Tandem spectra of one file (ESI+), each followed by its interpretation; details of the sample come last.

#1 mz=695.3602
- 165.056|44 = C9H9O3+
- 222.111|355 = C12H16NO3+
- 236.132|52
- 293.144|46 = C10H21N4O6+
- 293.187|295
- 294.185|77 = C20H24NO+
- 531.329|43
- 602.027|42
- 623.030|40
- 695.364|999 = C37H51N4O9+ (precursor)
-> Best ion formula, uncertain: C37H51N4O9+. A better scan would help confirm this. Estimated probability 0.58. Eluted at 0.8 min.
Chance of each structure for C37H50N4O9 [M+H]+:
- NCCCN(CCCCN(CCCNC(=O)CCc1ccc(O)c(O)c1)C(=O)CCc1ccc(O)c(O)c1)C(=O)CCc1ccc(O)c(O)c1 15%
- O=C(CCc1ccc(O)c(O)c1)NCCCNCCCCN(CCCNC(=O)CCc1ccc(O)c(O)c1)C(=O)CCc1ccc(O)c(O)c1 (in silico) 6%
- something else 79%

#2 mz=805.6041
- 138.052|90
- 180.100|148
- 184.069|152
- 186.073|87
- 301.151|264 = C11H25O9+
- 405.296|999 = C25H41O4+
- 406.302|236
- 423.308|443
- 424.310|93
- 666.382|97
-> Best ion formula, uncertain: C44H85O12+. Another ion of the same compound would help confirm this. Estimated probability 0.57. Eluted at 11.0 min.

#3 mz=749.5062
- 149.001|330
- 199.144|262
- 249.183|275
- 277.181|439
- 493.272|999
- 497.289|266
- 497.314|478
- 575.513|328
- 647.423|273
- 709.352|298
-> Best ion formula, uncertain: C42H70NO10+. The selected precursor is its M+1 isotope peak. Estimated probability 0.56. Eluted at 13.9 min.

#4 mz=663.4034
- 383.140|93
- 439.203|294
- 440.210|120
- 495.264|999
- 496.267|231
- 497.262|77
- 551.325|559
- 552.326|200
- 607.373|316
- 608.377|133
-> Best ion formula, uncertain: C30H63O13S+. This spectrum alone may not be enough to confirm it. Much of the strong signal is not assigned to this ion. Eluted at 14.3 min.

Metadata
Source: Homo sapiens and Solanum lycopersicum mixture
Acquired on: maXis
Extract: 70/30 methanol/water, SPE Oasis HLB
Serum percent: 0
Material: mixture of human serum (NIST SRM 1950), human fecal extracts and tomato seedling extract
Data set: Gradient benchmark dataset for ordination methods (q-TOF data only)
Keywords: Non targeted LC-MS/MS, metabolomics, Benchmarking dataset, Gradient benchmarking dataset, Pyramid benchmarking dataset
